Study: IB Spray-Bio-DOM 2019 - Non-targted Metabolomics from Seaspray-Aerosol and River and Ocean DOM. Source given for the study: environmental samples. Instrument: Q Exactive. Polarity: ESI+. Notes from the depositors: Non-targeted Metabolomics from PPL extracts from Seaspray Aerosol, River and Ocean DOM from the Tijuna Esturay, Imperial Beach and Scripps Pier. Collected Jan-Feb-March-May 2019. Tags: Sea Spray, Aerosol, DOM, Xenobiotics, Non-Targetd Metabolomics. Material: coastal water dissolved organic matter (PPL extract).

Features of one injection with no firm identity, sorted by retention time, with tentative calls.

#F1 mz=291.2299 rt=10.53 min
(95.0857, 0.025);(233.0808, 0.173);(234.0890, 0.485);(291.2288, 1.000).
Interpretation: Best ion formula, uncertain: C17H32NaO2+. A better scan would help confirm this.

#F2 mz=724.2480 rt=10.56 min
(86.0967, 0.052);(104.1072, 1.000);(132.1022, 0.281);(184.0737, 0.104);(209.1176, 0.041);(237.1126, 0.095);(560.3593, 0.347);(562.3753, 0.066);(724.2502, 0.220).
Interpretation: Low-mass fragments fit 132.1022 C6H14NO2+, 104.1072 C5H14NO+, 86.0967 C5H12N+. Possible markers: 104.1072 (choline).

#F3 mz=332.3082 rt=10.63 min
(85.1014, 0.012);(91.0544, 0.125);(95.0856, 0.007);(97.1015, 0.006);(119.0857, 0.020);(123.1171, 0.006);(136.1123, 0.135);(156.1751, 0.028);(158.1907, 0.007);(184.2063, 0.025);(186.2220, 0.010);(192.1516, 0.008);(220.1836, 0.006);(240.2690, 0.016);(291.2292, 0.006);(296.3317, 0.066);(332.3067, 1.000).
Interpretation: The ion is C20H43ClN+. A better scan would help confirm this.

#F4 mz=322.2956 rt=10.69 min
(81.0703, 0.053) <C6H9+>;(85.1015, 0.197) <C6H13+>;(89.0599, 1.000);(95.0856, 0.080) <C7H11+>;(107.0707, 0.075) <C4H11O3+>;(107.0857, 0.041) <C8H11+>;(109.1012, 0.048) <C8H13+>;(133.0862, 0.295);(151.0968, 0.862) <C6H15O4+>;(304.2344, 0.049);(305.2700, 0.225) <C17H37O4+ loss of NH3>.
Interpretation: Tentatively 2-[2-(2-undecoxyethoxy)ethoxy]ethanol, CCCCCCCCCCCOCCOCCOCCO or a related isomer (C17H36O4, [M+NH4]+). Estimated probability 0.67.
Candidates for C17H36O4 [M+NH4]+, with the chance of each: 2-[2-(2-undecoxyethoxy)ethoxy]ethanol, CCCCCCCCCCCOCCOCCOCCO, p=0.67 | 2-[2-[2-(9-methyldecoxy)ethoxy]ethoxy]ethanol, CC(C)CCCCCCCCOCCOCCOCCO, p=0.07 | something else, p=0.26

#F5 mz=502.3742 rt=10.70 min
(85.1014, 0.241) <C6H13+>;(87.0443, 0.074) <C4H7O2+>;(89.0599, 1.000);(93.0701, 0.080) <C7H9+>;(121.0650, 0.533) <C8H9O+>;(133.0861, 0.712);(147.0807, 0.130) <C10H11O+>;(149.0965, 0.046) <C10H13O+>;(163.1122, 0.040) <C11H15O+>;(165.0913, 0.425) <C10H13O2+>;(177.1127, 0.175);(209.1176, 0.159) <C12H17O3+>;(247.2061, 0.257) <C17H27O+>;(271.1538, 0.050) <C14H23O5+>;(291.2324, 0.352);(335.2580, 0.057);(359.2072, 0.459) <C18H31O7+>;(485.3484, 0.259) <C27H49O7+ loss of NH3>.
Interpretation: Tentatively CCCCCCCCCc1ccc(OCCOCCOCCOCCOCCOCCO)cc1 or a related isomer (C27H48O7, [M+NH4]+). Estimated probability 0.51.
Candidates for C27H48O7 [M+NH4]+, with the chance of each: CCCCCCC(C)(C)c1ccc(OCCOCCOCCOCCOCCOCCO)cc1, p=0.21 | CCCCCCCCCc1ccc(OCCOCCOCCOCCOCCOCCO)cc1, p=0.14 | something else, p=0.65

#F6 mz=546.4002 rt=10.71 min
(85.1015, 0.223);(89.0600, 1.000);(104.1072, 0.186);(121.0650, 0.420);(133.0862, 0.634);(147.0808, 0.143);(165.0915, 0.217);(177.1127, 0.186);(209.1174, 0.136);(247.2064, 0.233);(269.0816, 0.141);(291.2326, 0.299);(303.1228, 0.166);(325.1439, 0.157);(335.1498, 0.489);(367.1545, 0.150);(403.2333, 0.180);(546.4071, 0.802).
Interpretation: Low-mass fragments fit 165.0915 C10H13O2+, 121.0650 C8H9O+, 104.1072 C5H14NO+, 89.0600 C4H9O2+, 85.1015 C6H13+. Possible markers: 104.1072 (choline), 89.0600 (polyethylene glycol unit).

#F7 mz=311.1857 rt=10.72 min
(111.0442, 0.047) <C6H7O2+>;(153.0549, 0.085) <C8H9O3+>;(181.0498, 0.043) <C9H9O4+>;(191.1071, 0.040) <C12H15O2+>;(209.1176, 1.000) <C12H17O3+>;(237.1126, 0.853) <C13H17O4+ loss of C4H10O>;(255.1231, 0.172) <C13H19O5+ loss of C4H8>;(293.1752, 0.078) <C17H25O4+ loss of H2O>;(311.1869, 0.062) <C17H27O5+ (precursor)>.
Interpretation: C17H27O5+; most likely C17H26O5 as [M+H]+. No structure assigned. Estimated probability 0.88.

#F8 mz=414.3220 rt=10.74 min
(85.1014, 0.193) <C6H13+>;(89.0599, 0.466);(93.0701, 0.069) <C7H9+>;(99.0443, 0.058) <C5H7O2+>;(121.0651, 0.613) <C8H9O+>;(133.0862, 0.257);(147.0807, 0.056) <C10H11O+>;(165.0914, 0.410) <C10H13O2+>;(177.1125, 0.072);(183.1024, 0.045) <C10H15O3+>;(209.1177, 0.110) <C12H17O3+>;(247.2060, 0.046);(271.1546, 1.000) <C14H23O5+>;(291.2322, 0.053);(397.2957, 0.099) <C23H41O5+ loss of NH3>.
Interpretation: C23H44NO5+; most likely C23H40O5 as [M+NH4]+. No structure assigned. Estimated probability 1.00.
Candidates for C23H40O5 [M+NH4]+, with the chance of each: CCCCCCC(C)(C)c1ccc(OCCOCCOCCOCCO)cc1, p=0.30 | something else, p=0.70

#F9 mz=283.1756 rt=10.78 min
(81.0702, 0.111) <C6H9+>;(83.0858, 0.109) <C6H11+>;(89.0600, 1.000) <C4H9O2+>;(95.0857, 0.172) <C7H11+>;(97.1014, 0.073) <C7H13+>;(107.0858, 0.078) <C8H11+>;(109.1014, 0.172) <C8H13+>;(121.1014, 0.093) <C9H13+>;(123.1170, 0.165) <C9H15+>;(133.0862, 0.488);(135.1171, 0.068) <C10H15+>;(137.1327, 0.066) <C10H17+>;(149.1329, 0.066) <C11H17+>;(151.1483, 0.061) <C11H19+>;(163.0759, 0.066);(177.1129, 0.093) <C8H17O4+>;(242.2849, 0.084);(283.1723, 0.179).
Interpretation: Tentatively Hexaethylene glycol, OCCOCCOCCOCCOCCOCCO (C12H26O7, [M+H]+). Estimated probability 0.56.
Candidates for C12H26O7 [M+H]+, with the chance of each: Hexaethylene glycol, OCCOCCOCCOCCOCCOCCO, p=0.56 | something else, p=0.44

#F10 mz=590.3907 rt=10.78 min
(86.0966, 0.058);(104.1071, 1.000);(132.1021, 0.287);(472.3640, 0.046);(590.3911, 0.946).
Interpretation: Low-mass fragments fit 132.1021 C6H14NO2+, 104.1071 C5H14NO+, 86.0966 C5H12N+. Possible markers: 104.1071 (choline). Candidate ion formulas, none certain: C30H56NO10+ (score 0.83, explains 100%).

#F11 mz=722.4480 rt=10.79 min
(83.0495, 0.050) <C5H7O+>;(85.0287, 0.110) <C4H5O2+>;(181.0498, 0.113) <C9H9O4+>;(184.0737, 0.071);(191.1067, 0.053) <C12H15O2+>;(209.1176, 0.404) <C12H17O3+>;(219.1028, 0.050) <C13H15O3+>;(221.1178, 0.113) <C13H17O3+>;(237.1126, 1.000) <C13H17O4+>;(265.1802, 0.040) <C16H25O3+>;(293.1753, 0.443) <C17H25O4+>;(395.2438, 0.106) <C22H35O6+>;(411.2387, 0.049) <C22H35O7+>;(687.4116, 0.309) <C39H59O10+ loss of H2O + NH3>.
Interpretation: Best ion formula, uncertain: C39H64NO11+. Estimated probability 0.55.

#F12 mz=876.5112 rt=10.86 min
(85.0651, 0.461) <C5H9O+>;(95.0858, 0.291) <C7H11+>;(105.0701, 0.251) <C8H9+>;(107.0858, 0.299) <C8H11+>;(121.0651, 0.280) <C8H9O+>;(133.1015, 0.332);(139.0755, 0.372) <C8H11O2+>;(145.1015, 0.284) <C11H13+>;(149.0964, 0.497) <C10H13O+>;(161.0964, 0.493) <C11H13O+>;(167.1072, 0.298) <C10H15O2+>;(177.0913, 0.724) <C11H13O2+>;(191.1073, 0.271) <C12H15O2+>;(195.1020, 1.000) <C11H15O3+>;(213.1120, 0.854) <C11H17O4+>;(257.1545, 0.361) <C17H21O2+>;(805.4549, 0.384) <C47H65O11+ loss of H9NO3>;(823.4655, 0.450) <C47H67O12+ loss of 2 H2O + NH3>.
Interpretation: Tentatively CC1=CC(C)CC2(C)CCC(O2)C23CCC(C)(CC(O2)C2OC(C)(CC2=O)C2OC4(CCCC(O4)C(C)C(=O)OC4CC(C5(O)OCCC(C)C5O)OC4C=C1)CCC2O)O3 or a related isomer (C47H70O14, [M+NH4]+). Estimated probability 0.51.

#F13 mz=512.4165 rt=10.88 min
(85.1014, 0.179) <C6H13+>;(89.0599, 1.000) <C4H9O2+>;(97.1014, 0.047) <C7H13+>;(117.0912, 0.054) <C6H13O2+>;(133.0862, 0.557);(177.1125, 0.169) <C8H17O4+>;(257.2480, 0.081) <C16H33O2+>;(301.2746, 0.049);(327.2020, 0.081) <C14H31O8+>;(495.3902, 0.139) <C26H55O8+ loss of NH3>.
Interpretation: Likely Dodecylheptaglycol, CCCCCCCCCCCCOCCOCCOCCOCCOCCOCCOCCO or a close isomer (C26H54O8, [M+NH4]+). Estimated probability 0.70.
Candidates for C26H54O8 [M+NH4]+, with the chance of each: Dodecylheptaglycol, CCCCCCCCCCCCOCCOCCOCCOCCOCCOCCOCCO, p=0.70 | something else, p=0.30

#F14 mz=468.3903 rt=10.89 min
(85.1014, 0.175) <C6H13+>;(89.0599, 1.000);(133.0861, 0.518);(177.1124, 0.161);(257.2479, 0.075) <C16H33O2+>;(283.1756, 0.121) <C12H27O7+>;(451.3636, 0.171) <C24H51O7+ loss of NH3>.
Interpretation: C24H54NO7+; most likely C24H50O7 as [M+NH4]+. No structure assigned. Estimated probability 0.82.
Candidates for C24H50O7 [M+NH4]+, with the chance of each: Hexaethylene glycol monododecyl ether, CCCCCCCCCCCCOCCOCCOCCOCCOCCOCCO, p=0.38 | CCCCCCCCCCC(C)OCCOCCOCCOCCOCCOCCO (in silico), p=0.05 | something else, p=0.57

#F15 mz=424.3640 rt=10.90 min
(85.1014, 0.182) <C6H13+>;(89.0598, 1.000);(133.0861, 0.521);(177.1124, 0.108);(239.1493, 0.175) <C10H23O6+>;(257.2479, 0.053);(407.3374, 0.239) <C22H47O6+ loss of NH3>.
Interpretation: Likely Laureth-5, CCCCCCCCCCCCOCCOCCOCCOCCOCCO or a close isomer (C22H46O6, [M+NH4]+). Estimated probability 0.82.
Candidates for C22H46O6 [M+NH4]+, with the chance of each: Laureth-5, CCCCCCCCCCCCOCCOCCOCCOCCOCCO, p=0.82 | something else, p=0.18

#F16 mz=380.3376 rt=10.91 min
(85.1014, 0.171) <C6H13+>;(89.0599, 1.000);(107.0705, 0.058) <C4H11O3+>;(133.0861, 0.397);(151.0968, 0.054) <C6H15O4+>;(177.1125, 0.095);(195.1230, 0.316) <C8H19O5+>;(363.3112, 0.347) <C20H43O5+ loss of NH3>.
Interpretation: Likely 3,6,9,12-Tetraoxatetracosan-1-ol, CCCCCCCCCCCCOCCOCCOCCOCCO or a close isomer (C20H42O5, [M+NH4]+). Estimated probability 0.83.
Candidates for C20H42O5 [M+NH4]+, with the chance of each: 3,6,9,12-Tetraoxatetracosan-1-ol, CCCCCCCCCCCCOCCOCCOCCOCCO, p=0.83 | 2-[2-[2-[2-(3-methylundecoxy)ethoxy]ethoxy]ethoxy]ethanol, CCCCCCCCC(C)CCOCCOCCOCCOCCO, p=0.06 | something else, p=0.11

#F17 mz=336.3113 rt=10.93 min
(85.1014, 0.168) <C6H13+>;(89.0599, 1.000);(107.0704, 0.056) <C4H11O3+>;(133.0861, 0.292);(151.0967, 0.647) <C6H15O4+>;(319.2848, 0.215) <C18H39O4+ loss of NH3>.
Interpretation: Likely Triethylene Glycol Monododecyl Ether, CCCCCCCCCCCCOCCOCCOCCO or a close isomer (C18H38O4, [M+NH4]+). Estimated probability 0.72.
Candidates for C18H38O4 [M+NH4]+, with the chance of each: Triethylene Glycol Monododecyl Ether, CCCCCCCCCCCCOCCOCCOCCO, p=0.72 | 2-[2-[2-(10-methylundecoxy)ethoxy]ethoxy]ethanol, CC(C)CCCCCCCCCOCCOCCOCCO, p=0.06 | 2-[2-[2-(3-methylundecoxy)ethoxy]ethoxy]ethanol, CCCCCCCCC(C)CCOCCOCCOCCO, p=0.05 | 2-[2-[2-(9-methylundecoxy)ethoxy]ethoxy]ethanol, CCC(C)CCCCCCCCOCCOCCOCCO, p=0.04 | 2-[2-[2-(5-methylundecoxy)ethoxy]ethoxy]ethanol, CCCCCCC(C)CCCCOCCOCCOCCO, p=0.03 | something else, p=0.10

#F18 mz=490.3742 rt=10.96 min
(104.1071, 1.000) <C5H14NO+>;(132.1021, 0.194) <C6H14NO2+>;(325.2530, 0.099);(427.3213, 0.087);(490.3746, 0.901) <C26H52NO7+ (precursor)>.
Interpretation: Likely LDGCC 16:0, CCCCCCCCCCCCCCCC(=O)OCC(O)COC(OCC[N+](C)(C)C)C(=O)[O-] or a close isomer (C26H51NO7, [M+H]+). Estimated probability 0.83.
Candidates for C26H51NO7 [M+H]+, with the chance of each: LDGCC 16:0, CCCCCCCCCCCCCCCC(=O)OCC(O)COC(OCC[N+](C)(C)C)C(=O)[O-], p=0.83 | something else, p=0.17

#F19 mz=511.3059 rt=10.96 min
(81.0701, 0.089) <C6H9+>;(95.0858, 0.115) <C7H11+>;(109.1011, 0.110) <C8H13+>;(203.0702, 0.150) <C12H11O3+>;(203.1065, 0.094) <C13H15O2+>;(227.0700, 0.112) <C14H11O3+>;(245.1169, 0.137) <C15H17O3+>;(259.1331, 0.225) <C16H19O3+>;(269.0814, 0.973) <C16H13O4+>;(311.0920, 0.169) <C18H15O5+>;(325.1441, 1.000) <C20H21O4+>;(339.1598, 0.245) <C21H23O4+>;(367.1546, 0.750) <C22H23O5+>;(381.2067, 0.203) <C24H29O4+>;(395.2225, 0.299) <C25H31O4+>;(423.2173, 0.278) <C26H31O5+ loss of C5H12O>;(437.2686, 0.213) <C28H37O4+ loss of C3H6O2>;(455.2434, 0.156) <C27H35O6+ loss of C4H8>.
Interpretation: Best ion formula, uncertain: C31H43O6+. Estimated probability 0.84.

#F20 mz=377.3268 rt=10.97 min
(85.1014, 0.250) <C6H13+>;(89.0599, 1.000);(107.0705, 0.089) <C4H11O3+>;(123.0806, 0.063) <C8H11O+>;(133.0862, 0.502);(151.0967, 0.087) <C6H15O4+>;(177.1128, 0.094);(195.1230, 0.509) <C8H19O5+>;(377.3245, 0.043) <C21H45O5+ (precursor)>.
Interpretation: Tentatively 2-[2-[2-(2-tridecoxyethoxy)ethoxy]ethoxy]ethanol, CCCCCCCCCCCCCOCCOCCOCCOCCO or a related isomer (C21H44O5, [M+H]+). Estimated probability 0.61.
Candidates for C21H44O5 [M+H]+, with the chance of each: 2-[2-[2-(2-tridecoxyethoxy)ethoxy]ethoxy]ethanol, CCCCCCCCCCCCCOCCOCCOCCOCCO, p=0.61 | something else, p=0.39

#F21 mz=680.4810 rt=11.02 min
(327.0786, 0.137) <C18H16O4P+>;(383.1413, 0.318) <C22H24O4P+>;(439.2040, 0.584) <C26H32O4P+>;(495.2667, 1.000) <C30H40O4P+>;(551.3293, 0.486) <C34H48O4P+>;(607.3922, 0.487) <C38H56O4P+ loss of C4H11N>;(663.4547, 0.286) <C42H64O4P+ loss of NH3>.
Interpretation: [M+NH4]+ of C42H63O4P, probably Tris(2,4-di-tert-butylphenyl)phosphate, CC(C)(C)c1ccc(OP(=O)(Oc2ccc(C(C)(C)C)cc2C(C)(C)C)Oc2ccc(C(C)(C)C)cc2C(C)(C)C)c(C(C)(C)C)c1. Estimated probability 0.84.
Candidates for C42H63O4P [M+NH4]+, with the chance of each: Tris(2,4-di-tert-butylphenyl)phosphate, CC(C)(C)c1ccc(OP(=O)(Oc2ccc(C(C)(C)C)cc2C(C)(C)C)Oc2ccc(C(C)(C)C)cc2C(C)(C)C)c(C(C)(C)C)c1, p=0.84 | something else, p=0.16

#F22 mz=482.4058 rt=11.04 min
(85.1014, 0.158) <C6H13+>;(89.0599, 1.000);(133.0862, 0.634);(177.1125, 0.187);(227.2010, 0.109) <C14H27O2+>;(283.1757, 0.352) <C12H27O7+>;(465.3796, 0.130) <C25H53O7+ loss of NH3>.
Interpretation: C25H56NO7+; most likely C25H52O7 as [M+NH4]+. No structure assigned. Estimated probability 0.87.
Candidates for C25H52O7 [M+NH4]+, with the chance of each: CCCCCCCCCCCCCOCCOCCOCCOCCOCCOCCO, p=0.27 | CCCCCCCCCCCC(C)OCCOCCOCCOCCOCCOCCO (in silico), p=0.08 | something else, p=0.65

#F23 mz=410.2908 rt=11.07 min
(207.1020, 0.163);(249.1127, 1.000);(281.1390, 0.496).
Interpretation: Candidate ion formulas, none certain: C23H40NO5+ (score 0.13, explains 54%).

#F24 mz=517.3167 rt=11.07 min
(153.0549, 0.085) <C8H9O3+>;(181.0498, 0.085) <C9H9O4+>;(191.1069, 0.071) <C12H15O2+>;(209.1176, 0.997) <C12H17O3+>;(219.1021, 0.040) <C13H15O3+>;(237.1126, 1.000) <C13H17O4+>;(293.1754, 0.143) <C17H25O4+>;(461.2545, 0.143) <C26H37O7+ loss of C4H8>;(517.3156, 0.064) <C30H45O7+ (precursor)>.
Interpretation: C30H45O7+; most likely C30H44O7 as [M+H]+. No structure assigned. Estimated probability 0.71.

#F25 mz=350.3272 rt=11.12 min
(85.1014, 0.422) <C6H13+>;(89.0599, 0.793);(99.1170, 0.041) <C7H15+>;(107.0705, 0.051) <C4H11O3+>;(117.0912, 0.098) <C6H13O2+>;(133.0861, 0.147);(151.0968, 1.000) <C6H15O4+>;(227.2010, 0.052);(333.3011, 0.054) <C19H41O4+ loss of NH3>.
Interpretation: Tentatively 2-[2-(2-tridecoxyethoxy)ethoxy]ethanol, CCCCCCCCCCCCCOCCOCCOCCO or a related isomer (C19H40O4, [M+NH4]+). Class: Organooxygen compounds. Estimated probability 0.55.
Candidates for C19H40O4 [M+NH4]+, with the chance of each: 2-[2-(2-tridecoxyethoxy)ethoxy]ethanol, CCCCCCCCCCCCCOCCOCCOCCO, p=0.55 | 2-[2-[2-(11-methyldodecoxy)ethoxy]ethoxy]ethanol, CC(C)CCCCCCCCCCOCCOCCOCCO, p=0.07 | something else, p=0.38
